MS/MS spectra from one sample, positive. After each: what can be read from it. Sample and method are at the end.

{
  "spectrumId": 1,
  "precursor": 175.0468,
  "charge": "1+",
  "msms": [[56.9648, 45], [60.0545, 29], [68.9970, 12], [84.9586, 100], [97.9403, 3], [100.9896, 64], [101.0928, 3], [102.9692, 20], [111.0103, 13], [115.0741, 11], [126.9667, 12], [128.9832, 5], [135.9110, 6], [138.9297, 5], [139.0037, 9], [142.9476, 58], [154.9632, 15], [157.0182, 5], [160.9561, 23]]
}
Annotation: Ion formula probably C7H8N2NaO2+. Another ion of the same compound would help confirm this. Much of the strong signal is not assigned to this ion. Retention time: 3.6 min.

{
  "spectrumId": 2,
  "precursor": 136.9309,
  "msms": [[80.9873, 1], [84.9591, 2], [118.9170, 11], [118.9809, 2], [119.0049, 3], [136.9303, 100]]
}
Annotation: Likely inorganic or metal-containing ion. A better scan would help confirm this. Retention time: 3.7 min.

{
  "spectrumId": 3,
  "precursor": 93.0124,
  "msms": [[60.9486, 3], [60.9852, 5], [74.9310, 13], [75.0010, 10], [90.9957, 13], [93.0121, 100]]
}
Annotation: Mass differences fit H2O to 75.0010, CH4O to 60.9852. Retention time: 3.8 min.

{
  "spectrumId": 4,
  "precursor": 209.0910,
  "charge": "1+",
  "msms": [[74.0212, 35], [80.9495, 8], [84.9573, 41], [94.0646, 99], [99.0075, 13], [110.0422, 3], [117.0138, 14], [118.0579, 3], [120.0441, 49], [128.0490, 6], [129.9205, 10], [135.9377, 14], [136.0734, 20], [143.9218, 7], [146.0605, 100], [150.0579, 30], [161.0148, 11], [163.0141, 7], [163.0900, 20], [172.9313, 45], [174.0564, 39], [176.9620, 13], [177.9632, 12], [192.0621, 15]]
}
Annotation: Ion formula C10H13N2O3+; adduct and structure open. A better scan would help confirm this. Retention time: 3.8 min.

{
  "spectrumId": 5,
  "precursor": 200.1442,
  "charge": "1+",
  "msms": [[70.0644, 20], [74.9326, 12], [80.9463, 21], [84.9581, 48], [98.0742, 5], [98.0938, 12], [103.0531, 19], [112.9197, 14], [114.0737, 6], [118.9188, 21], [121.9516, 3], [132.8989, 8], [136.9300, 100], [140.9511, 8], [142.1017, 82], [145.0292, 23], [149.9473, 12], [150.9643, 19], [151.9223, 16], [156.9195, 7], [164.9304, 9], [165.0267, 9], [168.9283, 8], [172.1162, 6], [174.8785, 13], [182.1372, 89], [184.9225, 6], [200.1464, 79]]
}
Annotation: No confident match or formula. Retention time: 4.0 min.

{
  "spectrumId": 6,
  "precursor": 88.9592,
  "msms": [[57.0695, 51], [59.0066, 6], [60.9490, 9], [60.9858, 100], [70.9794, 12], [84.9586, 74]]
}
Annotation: Likely inorganic or metal-containing ion. Retention time: 4.1 min.

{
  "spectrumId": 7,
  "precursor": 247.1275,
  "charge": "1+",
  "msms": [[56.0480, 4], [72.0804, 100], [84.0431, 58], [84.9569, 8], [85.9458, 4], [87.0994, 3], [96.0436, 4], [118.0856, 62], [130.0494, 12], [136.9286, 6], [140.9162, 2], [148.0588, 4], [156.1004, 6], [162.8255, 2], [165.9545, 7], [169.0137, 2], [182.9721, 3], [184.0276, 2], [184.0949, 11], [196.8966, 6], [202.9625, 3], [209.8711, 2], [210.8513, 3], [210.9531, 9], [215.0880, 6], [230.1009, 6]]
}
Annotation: [M+H]+ of C10H18N2O5; best candidate, uncertain: gamma-glutamylvaline, CC(C)C(NC(=O)CCC(N)C(=O)O)C(=O)O. Class: Carboxylic acids and derivatives. Retention time: 4.1 min.
Peak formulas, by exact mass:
- 56.0480 = C3H6N+
- 72.0804 = C4H10N+
- 84.0431 = C4H6NO+
- 96.0436 = C5H6NO+
- 118.0856 = C5H12NO2+
- 130.0494 = C5H8NO3+
- 156.1004 = C8H14NO2+ loss of C2H5NO3
- 184.0949 = C9H14NO3+ loss of CH5NO2
- 230.1009 = C10H16NO5+ loss of NH3
Chance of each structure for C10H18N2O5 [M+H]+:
- 69% gamma-glutamylvaline, CC(C)C(NC(=O)CCC(N)C(=O)O)C(=O)O
- 4% 2-amino-5-[[(1S)-1-carboxybutyl]amino]-5-oxopentanoic acid, CCCC(NC(=O)CCC(N)C(=O)O)C(=O)O
- 27% other

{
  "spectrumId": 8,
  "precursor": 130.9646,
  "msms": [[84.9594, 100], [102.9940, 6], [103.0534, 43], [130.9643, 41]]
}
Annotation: Mass differences fit CH2O2 to 84.9594. Retention time: 4.2 min.

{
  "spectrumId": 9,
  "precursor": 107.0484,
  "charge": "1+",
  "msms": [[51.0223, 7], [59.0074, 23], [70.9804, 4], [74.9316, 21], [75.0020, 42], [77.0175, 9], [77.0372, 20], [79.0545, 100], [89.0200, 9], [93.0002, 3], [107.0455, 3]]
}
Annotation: Ion formula probably C7H7O+. Retention time: 4.2 min.
Peak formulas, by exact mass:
- 51.0223 = C4H3+ loss of C3H4O
- 77.0372 = C6H5+ loss of CH2O
- 79.0545 = C6H7+ loss of CO

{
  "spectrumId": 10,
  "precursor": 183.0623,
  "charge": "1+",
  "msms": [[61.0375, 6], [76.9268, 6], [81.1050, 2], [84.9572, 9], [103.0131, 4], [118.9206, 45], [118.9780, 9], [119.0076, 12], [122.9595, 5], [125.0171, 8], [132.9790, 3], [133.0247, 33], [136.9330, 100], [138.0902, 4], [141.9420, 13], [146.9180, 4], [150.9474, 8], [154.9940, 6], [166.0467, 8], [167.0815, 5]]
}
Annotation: Likely inorganic or metal-containing ion. Retention time: 4.2 min.

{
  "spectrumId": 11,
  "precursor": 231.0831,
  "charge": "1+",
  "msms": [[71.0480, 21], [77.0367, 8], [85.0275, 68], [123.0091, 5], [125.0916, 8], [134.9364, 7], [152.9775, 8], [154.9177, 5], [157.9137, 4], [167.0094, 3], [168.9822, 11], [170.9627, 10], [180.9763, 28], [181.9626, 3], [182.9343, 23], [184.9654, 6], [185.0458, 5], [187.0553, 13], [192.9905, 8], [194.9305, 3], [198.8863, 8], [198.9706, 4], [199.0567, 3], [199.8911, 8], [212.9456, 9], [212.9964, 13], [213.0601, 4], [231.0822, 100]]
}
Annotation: Ion formula probably C8H16NaO6+. Retention time: 4.3 min.

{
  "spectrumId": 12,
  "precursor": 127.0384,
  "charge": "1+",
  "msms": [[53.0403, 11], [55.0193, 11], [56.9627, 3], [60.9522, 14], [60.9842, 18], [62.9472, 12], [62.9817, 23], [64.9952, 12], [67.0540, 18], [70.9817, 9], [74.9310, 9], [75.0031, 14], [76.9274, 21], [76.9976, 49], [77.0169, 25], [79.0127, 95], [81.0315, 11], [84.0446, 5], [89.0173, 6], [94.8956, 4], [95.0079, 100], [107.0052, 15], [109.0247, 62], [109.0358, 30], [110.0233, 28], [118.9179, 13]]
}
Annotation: Ion formula C6H7O3+; adduct and structure open. Much of the strong signal is not assigned to this ion. Retention time: 4.3 min.

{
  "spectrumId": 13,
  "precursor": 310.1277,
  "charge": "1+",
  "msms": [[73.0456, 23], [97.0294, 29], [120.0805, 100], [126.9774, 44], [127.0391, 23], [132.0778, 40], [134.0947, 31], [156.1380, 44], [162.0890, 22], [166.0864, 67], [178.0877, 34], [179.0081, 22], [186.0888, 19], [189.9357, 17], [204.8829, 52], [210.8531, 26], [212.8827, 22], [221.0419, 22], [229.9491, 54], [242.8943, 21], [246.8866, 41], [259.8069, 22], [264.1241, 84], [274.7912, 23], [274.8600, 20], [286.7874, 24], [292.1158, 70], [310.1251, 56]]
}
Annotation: Ion formula probably C15H20NO6+. Retention time: 4.4 min.

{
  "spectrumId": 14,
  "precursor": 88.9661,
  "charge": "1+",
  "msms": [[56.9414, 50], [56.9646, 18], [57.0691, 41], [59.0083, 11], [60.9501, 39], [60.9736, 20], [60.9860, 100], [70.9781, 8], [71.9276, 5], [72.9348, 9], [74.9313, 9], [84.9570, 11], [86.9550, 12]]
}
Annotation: Likely inorganic or metal-containing ion. Retention time: 4.5 min.

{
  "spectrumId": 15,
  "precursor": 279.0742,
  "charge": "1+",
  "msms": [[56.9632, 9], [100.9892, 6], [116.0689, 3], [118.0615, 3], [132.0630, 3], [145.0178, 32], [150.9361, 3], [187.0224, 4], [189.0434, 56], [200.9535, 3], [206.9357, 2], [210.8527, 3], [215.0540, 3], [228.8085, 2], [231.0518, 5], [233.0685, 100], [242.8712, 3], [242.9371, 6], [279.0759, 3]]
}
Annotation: Likely metal adduct ion. Retention time: 4.7 min.

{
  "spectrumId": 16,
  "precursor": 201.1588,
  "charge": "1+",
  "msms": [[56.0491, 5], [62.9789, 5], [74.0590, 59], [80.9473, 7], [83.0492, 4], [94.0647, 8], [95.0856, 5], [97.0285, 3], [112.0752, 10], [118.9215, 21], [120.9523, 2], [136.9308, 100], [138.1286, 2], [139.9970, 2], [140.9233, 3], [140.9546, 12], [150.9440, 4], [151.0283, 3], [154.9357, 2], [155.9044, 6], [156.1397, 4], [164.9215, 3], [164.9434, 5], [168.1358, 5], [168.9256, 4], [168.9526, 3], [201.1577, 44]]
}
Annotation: C10H21N2O2+; most likely C10H20N2O2 as [M+H]+. No structure assigned. Much of the strong signal is not assigned to this ion. Retention time: 4.7 min.

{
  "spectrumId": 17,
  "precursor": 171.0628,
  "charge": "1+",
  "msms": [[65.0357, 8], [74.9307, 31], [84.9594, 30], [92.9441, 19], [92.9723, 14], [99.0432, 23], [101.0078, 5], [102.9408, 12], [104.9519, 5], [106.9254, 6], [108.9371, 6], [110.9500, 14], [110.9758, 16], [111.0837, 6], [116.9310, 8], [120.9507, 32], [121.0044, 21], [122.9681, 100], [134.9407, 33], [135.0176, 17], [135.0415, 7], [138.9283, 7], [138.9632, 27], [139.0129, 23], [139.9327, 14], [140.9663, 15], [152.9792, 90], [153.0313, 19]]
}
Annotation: Likely inorganic or metal-containing ion. Retention time: 4.7 min.

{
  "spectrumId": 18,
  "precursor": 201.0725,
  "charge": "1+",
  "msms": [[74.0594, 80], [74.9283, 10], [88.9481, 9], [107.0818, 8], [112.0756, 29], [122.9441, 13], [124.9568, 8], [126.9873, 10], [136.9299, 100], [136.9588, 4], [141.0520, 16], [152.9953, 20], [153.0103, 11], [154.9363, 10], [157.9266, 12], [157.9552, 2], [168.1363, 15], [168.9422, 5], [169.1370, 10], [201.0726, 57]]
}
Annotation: Mass differences fit C2H4O2 to 141.0520. Retention time: 4.7 min.

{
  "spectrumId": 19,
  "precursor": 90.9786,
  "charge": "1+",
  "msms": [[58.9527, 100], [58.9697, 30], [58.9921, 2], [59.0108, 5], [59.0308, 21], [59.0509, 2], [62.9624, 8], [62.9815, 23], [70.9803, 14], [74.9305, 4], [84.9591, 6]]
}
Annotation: Likely inorganic or metal-containing ion. Retention time: 4.8 min.

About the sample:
Organism: Mus musculus
Acquired on: 6545 Q-TOF LC/MS
Latitude and longitude as deposited: 40.00 N, 83.02 W
Extract: chloroform-methanol-water (1:3:1)
Material: bronchoalveolar lavage fluid
Treatment: ARDS, LPS
Health: ARDS
Title: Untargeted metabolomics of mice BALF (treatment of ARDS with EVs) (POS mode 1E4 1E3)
